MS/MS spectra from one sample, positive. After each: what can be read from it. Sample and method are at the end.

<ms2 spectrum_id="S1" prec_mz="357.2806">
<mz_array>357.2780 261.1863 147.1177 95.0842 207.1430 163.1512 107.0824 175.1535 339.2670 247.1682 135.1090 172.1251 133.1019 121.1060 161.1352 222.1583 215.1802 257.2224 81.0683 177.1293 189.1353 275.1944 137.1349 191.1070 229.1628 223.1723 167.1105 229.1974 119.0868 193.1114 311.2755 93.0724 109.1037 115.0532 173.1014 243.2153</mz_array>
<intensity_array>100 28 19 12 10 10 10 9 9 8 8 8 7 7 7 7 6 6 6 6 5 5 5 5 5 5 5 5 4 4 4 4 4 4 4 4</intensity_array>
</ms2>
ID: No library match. No confident formula. Precursor loses CH2O2 to 311.2755. Fragments with one fitting formula: 147.1177 C11H15+, 133.1019 C10H13+, 119.0868 C9H11+, 107.0824 C3H11N2O2+. Retention 9.3 min.

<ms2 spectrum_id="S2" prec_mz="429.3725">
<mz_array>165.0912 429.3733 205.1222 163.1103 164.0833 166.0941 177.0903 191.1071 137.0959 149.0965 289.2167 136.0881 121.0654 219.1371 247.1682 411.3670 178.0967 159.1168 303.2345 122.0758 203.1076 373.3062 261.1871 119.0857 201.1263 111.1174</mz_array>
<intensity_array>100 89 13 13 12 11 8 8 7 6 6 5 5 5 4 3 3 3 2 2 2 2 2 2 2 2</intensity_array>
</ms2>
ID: Composition C29H49O2+; not identified further. A better scan would help confirm this. Retention 9.0 min.
Annotated peaks: 121.0654 C8H9O+; 137.0959 C9H13O+; 149.0965 C10H13O+; 164.0833 C10H12O2+•; 165.0912 C10H13O2+; 191.1071 C12H15O2+; 289.2167 C19H29O2+ loss of C10H20; 429.3733 C29H49O2+ precursor

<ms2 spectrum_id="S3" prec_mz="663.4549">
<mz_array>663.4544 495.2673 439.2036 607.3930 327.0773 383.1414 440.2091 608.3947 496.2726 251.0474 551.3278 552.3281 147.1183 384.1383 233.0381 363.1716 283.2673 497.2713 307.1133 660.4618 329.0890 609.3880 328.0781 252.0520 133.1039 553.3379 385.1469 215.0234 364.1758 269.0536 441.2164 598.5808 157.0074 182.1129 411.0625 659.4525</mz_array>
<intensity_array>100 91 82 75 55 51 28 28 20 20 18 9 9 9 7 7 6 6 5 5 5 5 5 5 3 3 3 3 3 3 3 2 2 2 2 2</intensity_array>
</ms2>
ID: Likely Tris(2,4-di-tert-butylphenyl)phosphate, CC(C)(C)c1ccc(OP(=O)(Oc2ccc(C(C)(C)C)cc2C(C)(C)C)Oc2ccc(C(C)(C)C)cc2C(C)(C)C)c(C(C)(C)C)c1 (C42H63O4P, [M+H]+). Retention 9.3 min.
Annotated peaks: 147.1183 C11H15+; 233.0381 C12H10O3P+; 251.0474 C12H12O4P+; 307.1133 C23H15O+; 383.1414 C22H24O4P+; 439.2036 C26H32O4P+; 495.2673 C30H40O4P+ loss of C12H24; 607.3930 C38H56O4P+ loss of C4H8; 663.4544 C42H64O4P+ precursor
Chance of each structure for C42H63O4P [M+H]+: 82% Tris(2,4-di-tert-butylphenyl)phosphate, CC(C)(C)c1ccc(OP(=O)(Oc2ccc(C(C)(C)C)cc2C(C)(C)C)Oc2ccc(C(C)(C)C)cc2C(C)(C)C)c(C(C)(C)C)c1; 18% not listed

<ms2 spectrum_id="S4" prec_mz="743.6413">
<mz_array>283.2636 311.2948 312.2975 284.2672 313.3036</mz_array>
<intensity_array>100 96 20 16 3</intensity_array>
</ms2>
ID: Best ion formula, uncertain: C44H87O8+. Retention 8.9 min.
Annotated peaks: 283.2636 C18H35O2+; 311.2948 C20H39O2+
Chance of each structure for C44H86O8 [M+H]+: 45% CCCCCCCCCCCCCCCCCC(=O)OCCOCCOCCOCCOCCOC(=O)CCCCCCCCCCCCCCC; 55% not listed

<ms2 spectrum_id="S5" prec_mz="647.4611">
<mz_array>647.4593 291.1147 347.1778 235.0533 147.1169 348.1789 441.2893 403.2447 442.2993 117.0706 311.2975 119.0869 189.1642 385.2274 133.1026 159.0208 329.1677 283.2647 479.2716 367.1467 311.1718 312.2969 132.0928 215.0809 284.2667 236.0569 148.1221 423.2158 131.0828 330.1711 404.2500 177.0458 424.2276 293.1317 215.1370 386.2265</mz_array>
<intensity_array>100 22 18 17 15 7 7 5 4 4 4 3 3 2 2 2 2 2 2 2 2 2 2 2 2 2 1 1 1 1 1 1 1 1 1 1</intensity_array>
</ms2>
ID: [M+H]+ of C42H63O3P; best candidate, uncertain: Irgafos 168, CC(C)(C)c1ccc(OP(Oc2ccc(C(C)(C)C)cc2C(C)(C)C)Oc2ccc(C(C)(C)C)cc2C(C)(C)C)c(C(C)(C)C)c1. Class: Benzene and substituted derivatives. Retention 9.0 min.
Annotated peaks: 117.0706 C9H9+; 119.0869 C9H11+; 133.1026 C10H13+; 147.1169 C11H15+; 159.0208 C6H8O3P+; 189.1642 C14H21+; 235.0533 C12H12O3P+; 291.1147 C16H20O3P+; 293.1317 C16H22O3P+; 347.1778 C20H28O3P+; 367.1467 C22H24O3P+; 479.2716 C30H40O3P+ loss of C12H24; 647.4593 C42H64O3P+ precursor
Chance of each structure for C42H63O3P [M+H]+: 66% Irgafos 168, CC(C)(C)c1ccc(OP(Oc2ccc(C(C)(C)C)cc2C(C)(C)C)Oc2ccc(C(C)(C)C)cc2C(C)(C)C)c(C(C)(C)C)c1; 3% tris[2-tert-butyl-4-(2-methylpropyl)phenyl] phosphite, CC(C)Cc1ccc(OP(Oc2ccc(CC(C)C)cc2C(C)(C)C)Oc2ccc(CC(C)C)cc2C(C)(C)C)c(C(C)(C)C)c1; 31% not listed

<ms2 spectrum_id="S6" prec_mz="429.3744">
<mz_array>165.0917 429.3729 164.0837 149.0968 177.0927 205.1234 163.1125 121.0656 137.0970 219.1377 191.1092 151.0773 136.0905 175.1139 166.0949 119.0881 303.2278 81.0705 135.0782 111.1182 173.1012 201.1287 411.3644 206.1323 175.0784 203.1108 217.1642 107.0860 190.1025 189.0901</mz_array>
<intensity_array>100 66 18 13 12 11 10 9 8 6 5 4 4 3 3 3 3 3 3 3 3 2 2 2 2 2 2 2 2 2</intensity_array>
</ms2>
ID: C29H49O2+; most likely C29H48O2 as [M+H]+. No structure assigned. Retention 9.1 min.
Annotated peaks: 121.0656 C8H9O+; 137.0970 C9H13O+; 149.0968 C10H13O+; 163.1125 C11H15O+; 164.0837 C10H12O2+•; 165.0917 C10H13O2+; 177.0927 C11H13O2+; 205.1234 C13H17O2+; 429.3729 C29H49O2+ precursor
Chance of each structure for C29H48O2 [M+H]+: 30% C=C(C)CCCC(C)CCCC(C)CCCC1(C)CCc2c(C)c(O)c(C)c(C)c2O1; 3% C=C(C)C(CCC(C)CCCC(C)C)CCC1(C)CCc2c(C)c(O)c(C)c(C)c2O1; 67% not listed

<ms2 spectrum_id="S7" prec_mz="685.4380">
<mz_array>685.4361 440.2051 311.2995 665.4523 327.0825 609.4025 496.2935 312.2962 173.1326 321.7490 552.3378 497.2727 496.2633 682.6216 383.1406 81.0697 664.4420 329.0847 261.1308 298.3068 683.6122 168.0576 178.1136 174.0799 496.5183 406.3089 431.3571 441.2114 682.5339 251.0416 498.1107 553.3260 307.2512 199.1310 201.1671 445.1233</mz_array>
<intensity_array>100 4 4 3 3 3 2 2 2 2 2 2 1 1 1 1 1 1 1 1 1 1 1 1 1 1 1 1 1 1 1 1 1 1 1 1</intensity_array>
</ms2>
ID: Best ion formula, uncertain: C42H63NaO4P+. This ion alone may not settle the call. Retention 9.2 min.

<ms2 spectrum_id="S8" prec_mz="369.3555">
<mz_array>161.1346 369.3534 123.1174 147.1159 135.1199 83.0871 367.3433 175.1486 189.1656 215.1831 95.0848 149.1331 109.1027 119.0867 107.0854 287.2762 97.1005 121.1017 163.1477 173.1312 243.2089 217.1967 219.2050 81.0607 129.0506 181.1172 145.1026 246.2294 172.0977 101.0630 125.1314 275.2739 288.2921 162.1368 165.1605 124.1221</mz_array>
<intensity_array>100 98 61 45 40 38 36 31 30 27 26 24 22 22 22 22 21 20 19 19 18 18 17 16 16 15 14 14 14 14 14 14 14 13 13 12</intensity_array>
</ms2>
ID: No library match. No confident formula. Fragments with one fitting formula: 149.1331 C11H17+, 145.1026 C11H13+, 123.1174 C9H15+, 121.1017 C9H13+, 119.0867 C9H11+, 107.0854 C8H11+. Retention 9.1 min.

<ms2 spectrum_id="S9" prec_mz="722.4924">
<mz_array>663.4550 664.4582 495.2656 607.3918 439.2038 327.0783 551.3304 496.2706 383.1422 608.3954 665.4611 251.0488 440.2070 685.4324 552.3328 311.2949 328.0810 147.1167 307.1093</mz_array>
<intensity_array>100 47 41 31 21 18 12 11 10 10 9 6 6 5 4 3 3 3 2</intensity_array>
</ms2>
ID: Best ion formula, uncertain: C44H69NO5P+. Retention 9.2 min.
Annotated peaks: 251.0488 C12H12O4P+; 327.0783 C18H16O4P+; 383.1422 C22H24O4P+; 439.2038 C26H32O4P+; 551.3304 C34H48O4P+ loss of C10H21NO; 607.3918 C38H56O4P+ loss of C6H13NO; 663.4550 C42H64O4P+ loss of C2H5NO

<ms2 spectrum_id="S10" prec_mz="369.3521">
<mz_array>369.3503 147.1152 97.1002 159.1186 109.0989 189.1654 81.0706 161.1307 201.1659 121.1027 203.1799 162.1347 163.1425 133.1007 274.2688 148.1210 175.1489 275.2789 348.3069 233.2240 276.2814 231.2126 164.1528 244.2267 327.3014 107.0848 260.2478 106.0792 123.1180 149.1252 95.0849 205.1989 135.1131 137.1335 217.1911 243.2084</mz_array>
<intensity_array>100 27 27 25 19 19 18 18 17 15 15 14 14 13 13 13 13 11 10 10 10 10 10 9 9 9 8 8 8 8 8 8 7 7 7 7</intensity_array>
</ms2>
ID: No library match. No confident formula. Fragments with one fitting formula: 137.1335 C10H17+, 135.1131 C5H15N2O2+, 123.1180 C9H15+, 81.0706 C6H9+. Retention 9.1 min.

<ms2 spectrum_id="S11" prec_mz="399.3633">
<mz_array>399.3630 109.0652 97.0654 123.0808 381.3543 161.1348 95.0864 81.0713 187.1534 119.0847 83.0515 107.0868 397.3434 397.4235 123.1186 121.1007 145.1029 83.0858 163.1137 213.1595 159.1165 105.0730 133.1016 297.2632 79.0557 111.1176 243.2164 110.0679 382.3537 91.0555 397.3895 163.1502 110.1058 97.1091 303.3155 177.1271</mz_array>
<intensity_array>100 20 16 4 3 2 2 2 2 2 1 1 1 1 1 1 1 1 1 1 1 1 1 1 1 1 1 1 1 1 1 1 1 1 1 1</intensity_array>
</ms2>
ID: [M+H]+ of C28H46O; best candidate, uncertain: campest-4-en-3-one, CC(C)C(C)CCC(C)C1CCC2C3CCC4=CC(=O)CCC4(C)C3CCC12C. Retention 8.9 min.
Annotated peaks: 83.0858 C6H11+; 91.0555 C7H7+; 95.0864 C7H11+; 97.0654 C6H9O+; 107.0868 C8H11+; 109.0652 C7H9O+; 111.1176 C8H15+; 123.0808 C8H11O+; 133.1016 C10H13+; 145.1029 C11H13+; 381.3543 C28H45+ loss of H2O; 399.3630 C28H47O+ precursor
Chance of each structure for C28H46O [M+H]+: 67% campest-4-en-3-one, CC(C)C(C)CCC(C)C1CCC2C3CCC4=CC(=O)CCC4(C)C3CCC12C; 3% CCC(C)CCCC(C)C1CCC2C3CCC4=CC(=O)CCC4(C)C3CCC12C; 30% not listed

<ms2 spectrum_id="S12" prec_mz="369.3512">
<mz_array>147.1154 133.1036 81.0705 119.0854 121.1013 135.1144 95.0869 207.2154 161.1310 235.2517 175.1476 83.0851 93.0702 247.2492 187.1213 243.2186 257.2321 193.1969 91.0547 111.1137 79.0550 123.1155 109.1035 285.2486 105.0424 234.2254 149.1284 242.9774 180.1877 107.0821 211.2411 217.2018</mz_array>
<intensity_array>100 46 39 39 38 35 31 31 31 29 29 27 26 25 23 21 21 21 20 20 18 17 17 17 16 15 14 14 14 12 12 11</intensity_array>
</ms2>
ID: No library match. No confident formula. Fragments with one fitting formula: 121.1013 C9H13+, 119.0854 C9H11+, 107.0821 C3H11N2O2+, 93.0702 C7H9+, 91.0547 C7H7+, 81.0705 C6H9+, 79.0550 C6H7+. Retention 9.1 min.

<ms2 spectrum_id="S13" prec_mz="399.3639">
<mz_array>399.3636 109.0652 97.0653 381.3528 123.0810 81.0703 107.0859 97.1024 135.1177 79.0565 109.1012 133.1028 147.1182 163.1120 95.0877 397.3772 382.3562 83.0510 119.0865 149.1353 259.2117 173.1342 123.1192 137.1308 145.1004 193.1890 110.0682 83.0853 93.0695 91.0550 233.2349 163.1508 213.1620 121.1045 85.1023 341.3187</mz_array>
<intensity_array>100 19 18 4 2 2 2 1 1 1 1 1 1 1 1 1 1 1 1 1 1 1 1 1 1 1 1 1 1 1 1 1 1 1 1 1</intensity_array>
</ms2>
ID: [M+H]+ of C28H46O; best candidate, uncertain: campest-4-en-3-one, CC(C)C(C)CCC(C)C1CCC2C3CCC4=CC(=O)CCC4(C)C3CCC12C. Retention 8.9 min.
Annotated peaks: 81.0703 C6H9+; 97.0653 C6H9O+; 97.1024 C7H13+; 107.0859 C8H11+; 109.0652 C7H9O+; 109.1012 C8H13+; 119.0865 C9H11+; 123.0810 C8H11O+; 133.1028 C10H13+; 135.1177 C10H15+; 147.1182 C11H15+; 163.1120 C11H15O+; 173.1342 C13H17+; 381.3528 C28H45+ loss of H2O; 399.3636 C28H47O+ precursor
Chance of each structure for C28H46O [M+H]+: 69% campest-4-en-3-one, CC(C)C(C)CCC(C)C1CCC2C3CCC4=CC(=O)CCC4(C)C3CCC12C; 3% CCC(C)CCCC(C)C1CCC2C3CCC4=CC(=O)CCC4(C)C3CCC12C; 28% not listed

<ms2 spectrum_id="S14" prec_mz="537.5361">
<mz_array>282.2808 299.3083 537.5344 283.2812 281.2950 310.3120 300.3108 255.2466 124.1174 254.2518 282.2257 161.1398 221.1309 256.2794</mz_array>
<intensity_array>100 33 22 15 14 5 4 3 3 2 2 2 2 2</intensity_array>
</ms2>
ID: Tentatively N-[2-(hexadecanoylamino)ethyl]hexadecanamide, CCCCCCCCCCCCCCCC(=O)NCCNC(=O)CCCCCCCCCCCCCCC or a related isomer (C34H68N2O2, [M+H]+). Class: Fatty Acyls. A better scan would help confirm this. Retention 9.4 min.
Annotated peaks: 282.2808 C18H36NO+; 299.3083 C18H39N2O+; 310.3120 C20H40NO+; 537.5344 C34H69N2O2+ precursor
Chance of each structure for C34H68N2O2 [M+H]+: 63% N-[2-(hexadecanoylamino)ethyl]hexadecanamide, CCCCCCCCCCCCCCCC(=O)NCCNC(=O)CCCCCCCCCCCCCCC; 37% not listed

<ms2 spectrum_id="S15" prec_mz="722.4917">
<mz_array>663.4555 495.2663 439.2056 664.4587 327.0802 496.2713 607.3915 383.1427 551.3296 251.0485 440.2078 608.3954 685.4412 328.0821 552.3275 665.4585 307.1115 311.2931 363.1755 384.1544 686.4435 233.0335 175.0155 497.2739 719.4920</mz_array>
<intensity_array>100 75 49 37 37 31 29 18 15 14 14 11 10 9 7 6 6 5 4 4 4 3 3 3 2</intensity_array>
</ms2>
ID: Best ion formula, uncertain: C44H69NO5P+. Retention 9.2 min.
Annotated peaks: 251.0485 C12H12O4P+; 307.1115 C16H20O4P+; 327.0802 C18H16O4P+; 383.1427 C22H24O4P+; 439.2056 C26H32O4P+; 495.2663 C30H40O4P+; 551.3296 C34H48O4P+ loss of C10H21NO; 552.3275 C33H47NO4P+ loss of C11H22O; 607.3915 C38H56O4P+ loss of C6H13NO; 663.4555 C42H64O4P+ loss of C2H5NO

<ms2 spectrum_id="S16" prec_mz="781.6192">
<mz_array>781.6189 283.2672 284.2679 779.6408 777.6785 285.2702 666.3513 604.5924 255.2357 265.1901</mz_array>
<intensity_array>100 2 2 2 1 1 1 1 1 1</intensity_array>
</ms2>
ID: Best ion formula, uncertain: C44H86NaO9+. A better scan would help confirm this. Retention 9.6 min.

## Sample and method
Species: Homo sapiens
MS platform: maXis
Run details: material: feces (swab extract); method: RP C18 LC-MS/MS positive, maXis qTOF; extract: 90% ethanol
Dataset: AMG 500 antibiotics 09222016
MassIVE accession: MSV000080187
